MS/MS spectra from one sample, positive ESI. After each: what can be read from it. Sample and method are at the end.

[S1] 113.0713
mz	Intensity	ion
59.0612	3	C2H7N2+
69.0454	46	C3H5N2+
72.0815	5
89.0025	19
90.0013	9
91.0009	3
96.0812	4
98.0077	10
99.0065	4
113.0712	100	C5H9N2O+ (precursor)
Result: C5H9N2O+; most likely C5H8N2O as [M+H]+. No structure assigned. A better scan would help confirm this. It comes off at 494 s.

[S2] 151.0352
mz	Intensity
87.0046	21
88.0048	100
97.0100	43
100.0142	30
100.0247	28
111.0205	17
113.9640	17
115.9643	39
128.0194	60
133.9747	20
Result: Reads as magnesium adduct ion (MgC5H7N2O2+). A better scan would help confirm this. It comes off at 501 s.

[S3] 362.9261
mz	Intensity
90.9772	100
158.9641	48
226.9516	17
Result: Reads as inorganic or metal-containing ion. It comes off at 495 s.

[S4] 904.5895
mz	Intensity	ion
57.0707	62	C4H9+
67.0550	38	C5H7+
71.0862	51	C5H11+
79.0549	38	C6H7+
81.0705	61	C6H9+
91.0548	50	C7H7+
95.0860	71	C7H11+
105.0702	37	C8H9+
119.0858	32	C9H11+
341.3054	100	C21H41O3+
Result: Likely the lipid PI 38:4 (C47H83O13P, [M+NH4]+). It comes off at 501 s.

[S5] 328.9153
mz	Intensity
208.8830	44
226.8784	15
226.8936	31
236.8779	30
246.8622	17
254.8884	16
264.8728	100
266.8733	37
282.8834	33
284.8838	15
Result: Reads as inorganic or metal-containing ion. It comes off at 503 s.

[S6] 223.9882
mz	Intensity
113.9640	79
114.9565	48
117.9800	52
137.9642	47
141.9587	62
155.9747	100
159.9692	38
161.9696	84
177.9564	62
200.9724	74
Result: Reads as inorganic or metal-containing ion. It comes off at 497 s.

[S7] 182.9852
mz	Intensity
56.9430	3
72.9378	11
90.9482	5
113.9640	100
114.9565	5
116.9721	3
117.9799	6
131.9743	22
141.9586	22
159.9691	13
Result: Reads as inorganic or metal-containing ion. It comes off at 502 s.

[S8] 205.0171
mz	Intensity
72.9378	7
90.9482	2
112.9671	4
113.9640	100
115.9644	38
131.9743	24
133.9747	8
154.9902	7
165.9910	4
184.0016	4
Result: Reads as inorganic or metal-containing ion. It comes off at 499 s.

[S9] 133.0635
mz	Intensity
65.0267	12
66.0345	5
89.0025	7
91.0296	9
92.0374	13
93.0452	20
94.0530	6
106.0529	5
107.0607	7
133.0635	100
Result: Precursor loses HCN to 106.0529. Small ions: 93.0452 C5H5N2+, 91.0296 C5H3N2+, 66.0345 C4H4N+. It comes off at 480 s.

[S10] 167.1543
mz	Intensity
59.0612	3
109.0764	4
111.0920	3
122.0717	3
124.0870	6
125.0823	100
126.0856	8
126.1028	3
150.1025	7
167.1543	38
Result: Ion formula probably C10H19N2+. The call may need more than this one scan. Some main peaks are unassigned, so the spectrum may be mixed. It comes off at 484 s.

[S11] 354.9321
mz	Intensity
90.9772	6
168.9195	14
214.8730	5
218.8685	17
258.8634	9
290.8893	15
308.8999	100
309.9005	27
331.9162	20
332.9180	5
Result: Reads as inorganic or metal-containing ion. It comes off at 500 s.

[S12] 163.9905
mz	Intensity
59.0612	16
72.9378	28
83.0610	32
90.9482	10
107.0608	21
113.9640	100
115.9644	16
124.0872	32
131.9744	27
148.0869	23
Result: Reads as inorganic or metal-containing ion. It comes off at 499 s.

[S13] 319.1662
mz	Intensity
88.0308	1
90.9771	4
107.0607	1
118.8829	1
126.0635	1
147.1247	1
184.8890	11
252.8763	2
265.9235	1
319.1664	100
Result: Small ions: 147.1247 C5H15N4O+, 107.0607 C6H7N2+. It comes off at 495 s.

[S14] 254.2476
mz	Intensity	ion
55.0551	11	C4H7+
57.0707	8	C4H9+
60.0452	24	C2H6NO+
69.0706	26	C5H9+
71.0862	5	C5H11+
83.0861	21	C6H11+
97.1017	12	C7H13+
111.1172	9	C8H15+
212.2373	29	C14H30N+
254.2477	100	C16H32NO+ (precursor)
Result: C16H32NO+; most likely C16H31NO as [M+H]+. No structure assigned. It comes off at 496 s.

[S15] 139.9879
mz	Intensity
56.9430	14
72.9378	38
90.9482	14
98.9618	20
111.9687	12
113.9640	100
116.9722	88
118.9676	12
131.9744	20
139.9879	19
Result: Reads as inorganic or metal-containing ion. It comes off at 501 s.

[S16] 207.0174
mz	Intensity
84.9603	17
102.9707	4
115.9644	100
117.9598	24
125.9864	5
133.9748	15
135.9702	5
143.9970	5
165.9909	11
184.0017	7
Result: Reads as inorganic or metal-containing ion. It comes off at 498 s.

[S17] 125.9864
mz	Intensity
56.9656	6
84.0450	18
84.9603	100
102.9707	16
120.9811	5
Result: Reads as calcium adduct ion (CaC3H4NO2+). It comes off at 502 s.

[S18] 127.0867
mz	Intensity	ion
59.0612	71	C2H7N2+
60.0452	20	C2H6NO+
69.0342	21	C4H5O+
70.0658	28	C4H8N+
85.0767	29	C4H9N2+
86.0606	17	C4H8NO+
86.0970	64
109.0762	14	C6H9N2+
111.0921	41
127.0868	100	C6H11N2O+ (precursor)
Result: C6H11N2O+; most likely C6H10N2O as [M+H]+. No structure assigned. It comes off at 493 s.

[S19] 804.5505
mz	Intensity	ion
57.0707	6	C4H9+
67.0549	4	C5H7+
71.0737	4
81.0705	5	C6H9+
86.0970	55	C5H12N+
91.0548	4
95.0860	6	C7H11+
125.0000	6
146.9818	66	C2H5NaO4P+
184.0734	100
Result: Ion formula probably C44H80NNaO8P+. Class: Glycerophospholipids. It comes off at 496 s.

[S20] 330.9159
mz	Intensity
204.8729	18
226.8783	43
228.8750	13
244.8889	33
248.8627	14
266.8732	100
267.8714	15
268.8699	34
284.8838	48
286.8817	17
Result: Reads as inorganic or metal-containing ion. It comes off at 499 s.

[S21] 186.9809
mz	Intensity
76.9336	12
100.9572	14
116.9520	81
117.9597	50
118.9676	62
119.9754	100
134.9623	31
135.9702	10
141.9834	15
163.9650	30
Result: Reads as inorganic or metal-containing ion. It comes off at 498 s.

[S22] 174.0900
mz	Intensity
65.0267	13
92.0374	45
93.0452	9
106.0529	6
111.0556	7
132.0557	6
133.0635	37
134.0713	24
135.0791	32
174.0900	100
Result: Small ions: 134.0713 C7H8N3+, 132.0557 C7H6N3+. It comes off at 485 s.

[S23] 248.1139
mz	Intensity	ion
95.0610	7	C5H7N2+
120.0559	7	C6H6N3+
124.0871	17	C6H10N3+
137.0822	48	C6H9N4+
161.0820	100	C8H9N4+
162.0853	7
165.0771	12	C7H9N4O+
179.0927	75	C8H11N4O+
207.0888	7	C9H11N4O2+
220.1192	19	C10H14N5O+
Result: Ion formula probably C11H14N5O2+. It comes off at 486 s.

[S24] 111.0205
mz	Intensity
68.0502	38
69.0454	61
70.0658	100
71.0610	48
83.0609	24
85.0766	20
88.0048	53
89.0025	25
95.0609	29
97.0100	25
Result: Unknown. It comes off at 484 s.

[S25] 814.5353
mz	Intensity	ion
57.0706	9	C4H9+
79.0548	7	C6H7+
81.0704	8	C6H9+
86.0970	11	C5H12N+
91.0548	9	C7H7+
95.0859	8	C7H11+
120.9663	100
145.9977	6	C2H6NNaO3P+
164.0082	80	C2H8NNaO4P+
184.0733	63
Result: Ion formula probably C45H78NNaO8P+. Class: Glycerophospholipids. It comes off at 494 s.

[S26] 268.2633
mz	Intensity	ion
55.0550	17	C4H7+
57.0707	22	C4H9+
60.0452	27	C2H6NO+
69.0706	47	C5H9+
71.0862	12	C5H11+
83.0861	43	C6H11+
97.1017	26	C7H13+
111.1172	20	C8H15+
226.2529	44	C15H32N+
268.2634	100	C17H34NO+ (precursor)
Result: Ion formula probably C17H34NO+. It comes off at 495 s.

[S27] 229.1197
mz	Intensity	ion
91.8866	16
106.0404	31	C5H4N3+
122.0716	13	C6H8N3+
147.0665	70	C7H7N4+
148.0871	24	C8H10N3+
149.0823	15	C7H9N4+
187.0978	43	C10H11N4+
188.0933	30	C9H10N5+
188.1057	100	C10H12N4+•
229.1198	27	C11H13N6+ (precursor)
Result: Ion formula probably C11H13N6+. The call may need more than this one scan. It comes off at 487 s.

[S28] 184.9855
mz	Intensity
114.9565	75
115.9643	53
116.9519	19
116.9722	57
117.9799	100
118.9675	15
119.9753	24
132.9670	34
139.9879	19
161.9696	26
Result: Reads as inorganic or metal-containing ion. It comes off at 483 s.

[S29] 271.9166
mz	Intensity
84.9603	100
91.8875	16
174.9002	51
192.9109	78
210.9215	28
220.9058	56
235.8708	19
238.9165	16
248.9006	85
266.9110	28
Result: Reads as inorganic or metal-containing ion. It comes off at 503 s.

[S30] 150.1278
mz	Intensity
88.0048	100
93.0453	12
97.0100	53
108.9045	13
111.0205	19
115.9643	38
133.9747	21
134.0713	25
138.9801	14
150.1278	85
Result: Ion formula probably C10H16N+. The call may need more than this one scan. Some main peaks are unassigned, so the spectrum may be mixed. It comes off at 494 s.

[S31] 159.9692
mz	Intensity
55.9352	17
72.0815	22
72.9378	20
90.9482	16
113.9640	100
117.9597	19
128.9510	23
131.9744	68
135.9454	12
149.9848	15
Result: Reads as inorganic or metal-containing ion. It comes off at 502 s.

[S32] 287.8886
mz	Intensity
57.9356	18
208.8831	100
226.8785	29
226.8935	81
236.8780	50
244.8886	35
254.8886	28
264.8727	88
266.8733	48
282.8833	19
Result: Reads as inorganic or metal-containing ion. It comes off at 500 s.

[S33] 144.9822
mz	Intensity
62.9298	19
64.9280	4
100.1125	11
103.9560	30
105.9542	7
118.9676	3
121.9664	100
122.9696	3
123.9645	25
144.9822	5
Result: Reads as inorganic or metal-containing ion. It comes off at 502 s.

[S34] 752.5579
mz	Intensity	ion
67.0550	50	C5H7+
79.0548	54	C6H7+
81.0705	66	C6H9+
86.0970	63	C5H12N+
91.0547	51	C7H7+
93.0703	50	C7H9+
95.0860	66	C7H11+
146.9818	100
361.2736	83	C23H37O3+
392.2921	66	C20H43NO4P+
Result: Composition C43H79NO7P+; not identified further. Class: Glycerophospholipids. It comes off at 494 s.

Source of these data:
MS platform: Q Exactive
Study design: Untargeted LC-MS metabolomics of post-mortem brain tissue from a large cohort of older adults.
Sample metadata: run type: blank
Project: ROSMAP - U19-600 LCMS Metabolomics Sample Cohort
Keywords: brain
Accession: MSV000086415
